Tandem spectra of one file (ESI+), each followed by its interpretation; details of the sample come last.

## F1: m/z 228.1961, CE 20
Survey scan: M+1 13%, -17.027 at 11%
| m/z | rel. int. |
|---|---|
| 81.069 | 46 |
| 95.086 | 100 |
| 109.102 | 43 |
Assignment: The ion is C13H26NO2+. RT = 1859 s.
Peak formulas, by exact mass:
  81.069 C6H9+
  95.086 C7H11+
  109.102 C8H13+

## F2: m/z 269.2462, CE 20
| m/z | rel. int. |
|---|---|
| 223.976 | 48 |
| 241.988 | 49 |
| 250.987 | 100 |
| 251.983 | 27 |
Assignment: Reads as inorganic or metal-containing ion. RT = 1896 s

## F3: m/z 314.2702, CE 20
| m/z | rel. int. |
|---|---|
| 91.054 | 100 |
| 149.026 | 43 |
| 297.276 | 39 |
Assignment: Best ion formula, uncertain: C18H36NO3+. RT = 1897 s.
Peak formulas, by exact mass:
  91.054 C7H7+

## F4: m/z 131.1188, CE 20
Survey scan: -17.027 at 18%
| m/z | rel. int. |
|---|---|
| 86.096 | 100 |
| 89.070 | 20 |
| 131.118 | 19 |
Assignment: Ion C6H15N2O+, likely [M+H]+ of C6H14N2O; structure open. A better scan would help confirm this. RT = 1918 s.
Peak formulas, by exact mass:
  86.096 C5H12N+ (loss of CH3NO)
  89.070 C3H9N2O+ (loss of C3H6)
  131.118 C6H15N2O+ (precursor)
Candidates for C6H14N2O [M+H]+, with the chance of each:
  2-(ethylamino)butanamide, CCNC(CC)C(N)=O, p=7%
  2-[ethyl(methyl)amino]propanamide, CCN(C)C(C)C(N)=O, p=6%
  isoleucinamide, CCC(C)C(N)C(N)=O, p=6%
  CC(C)CC(N)C(N)=O, p=4%
  something else, p=77%

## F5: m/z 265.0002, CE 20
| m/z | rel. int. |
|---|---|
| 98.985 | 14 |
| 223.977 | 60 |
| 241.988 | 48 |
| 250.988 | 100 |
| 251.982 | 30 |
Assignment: Reads as inorganic or metal-containing ion. RT = 1919 s

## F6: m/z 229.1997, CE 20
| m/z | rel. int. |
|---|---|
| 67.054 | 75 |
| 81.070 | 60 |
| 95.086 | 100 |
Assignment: The ion is C13H26NO2+. The selected precursor is its M+1 isotope peak. RT = 1928 s

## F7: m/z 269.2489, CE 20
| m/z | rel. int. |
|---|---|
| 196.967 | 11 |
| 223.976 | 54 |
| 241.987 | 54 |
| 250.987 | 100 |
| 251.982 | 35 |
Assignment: Reads as inorganic or metal-containing ion. RT = 1942 s

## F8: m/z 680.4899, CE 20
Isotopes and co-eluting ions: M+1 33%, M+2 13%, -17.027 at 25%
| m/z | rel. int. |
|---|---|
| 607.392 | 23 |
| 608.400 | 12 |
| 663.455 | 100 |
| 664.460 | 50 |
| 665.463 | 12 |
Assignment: Best ion formula, uncertain: C42H67NO4P+. RT = 1946 s.
Peak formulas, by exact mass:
  607.392 C38H56O4P+ (loss of C4H11N)
  663.455 C42H64O4P+ (loss of NH3)
  664.460 C41H63NO4P+ (loss of CH4)

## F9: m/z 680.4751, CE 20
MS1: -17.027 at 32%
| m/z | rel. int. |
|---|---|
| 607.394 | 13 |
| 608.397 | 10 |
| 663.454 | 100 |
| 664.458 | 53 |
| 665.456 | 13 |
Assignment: Candidate ion formulas, none certain: C38H66NO9+ (100% of fragment height). Mass differences fit NH3 to 663.454. RT = 1975 s

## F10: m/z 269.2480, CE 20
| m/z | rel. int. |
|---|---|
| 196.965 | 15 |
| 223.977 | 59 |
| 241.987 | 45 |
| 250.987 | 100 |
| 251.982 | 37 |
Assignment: Reads as inorganic or metal-containing ion. RT = 1996 s

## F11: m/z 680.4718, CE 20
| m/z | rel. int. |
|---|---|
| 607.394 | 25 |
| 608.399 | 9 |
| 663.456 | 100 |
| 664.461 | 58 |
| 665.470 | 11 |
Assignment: Candidate ion formulas, none certain: C38H66NO9+ (100% of fragment height). RT = 2007 s

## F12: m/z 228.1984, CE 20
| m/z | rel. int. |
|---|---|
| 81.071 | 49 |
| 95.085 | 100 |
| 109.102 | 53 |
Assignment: The ion is C13H26NO2+. RT = 2011 s.
Peak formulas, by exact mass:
  81.071 C6H9+
  95.085 C7H11+
  109.102 C8H13+

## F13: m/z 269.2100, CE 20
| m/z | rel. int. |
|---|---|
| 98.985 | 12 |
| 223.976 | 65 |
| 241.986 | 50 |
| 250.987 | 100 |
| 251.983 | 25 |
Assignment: Reads as inorganic or metal-containing ion. RT = 2031 s

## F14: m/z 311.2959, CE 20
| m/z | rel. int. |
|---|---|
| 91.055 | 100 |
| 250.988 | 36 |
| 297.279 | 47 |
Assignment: Best ion formula, uncertain: C20H39O2+. RT = 2041 s.
Peak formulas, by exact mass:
  91.055 C7H7+
  297.279 C19H37O2+ (loss of CH2)
Candidates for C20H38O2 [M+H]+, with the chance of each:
  oleyl acetate, CCCCCCCCC=CCCCCCCCCOC(C)=O, p=31%
  something else, p=69%

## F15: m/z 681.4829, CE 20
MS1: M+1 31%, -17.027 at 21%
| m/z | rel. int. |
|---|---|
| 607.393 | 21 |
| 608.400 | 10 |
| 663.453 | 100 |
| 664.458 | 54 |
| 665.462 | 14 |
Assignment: Candidate ion formulas, none certain: C36H65N4O8+ (100% of fragment height). Mass differences fit NH3 to 664.458. RT = 2058 s

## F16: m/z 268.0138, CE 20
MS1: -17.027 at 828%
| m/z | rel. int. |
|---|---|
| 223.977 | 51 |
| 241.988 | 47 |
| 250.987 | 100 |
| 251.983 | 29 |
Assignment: Reads as inorganic or metal-containing ion. RT = 2065 s

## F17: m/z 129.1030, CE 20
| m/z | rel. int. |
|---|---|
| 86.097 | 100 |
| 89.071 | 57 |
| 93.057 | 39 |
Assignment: Ion C6H13N2O+, likely [M+H]+ of C6H12N2O; structure open. RT = 2072 s.
Peak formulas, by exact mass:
  86.097 C5H12N+ (loss of HNCO)
  89.071 C3H9N2O+ (loss of C3H4)

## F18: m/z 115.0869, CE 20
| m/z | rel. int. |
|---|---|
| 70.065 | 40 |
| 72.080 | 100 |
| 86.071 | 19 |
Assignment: Ion C5H11N2O+, likely [M+H]+ of C5H10N2O; structure open. The spectrum may be mixed. RT = 2081 s.
Peak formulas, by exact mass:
  70.065 C4H8N+ (loss of CH3NO)
  72.080 C4H10N+ (loss of HNCO)

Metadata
Organism: Homo sapiens
MS platform: Bruker Impact II QqTOF
This injection: clinical group: compensated NAFLD-related cirrhosis; material: serum; method: HILIC; SeQuant ZIC-pHILIC Column; Bruker Impact II QqTOF; chromatography: HILIC; SeQuant ZIC-pHILIC Column
Project: Cirrhosis-related metabolomics study
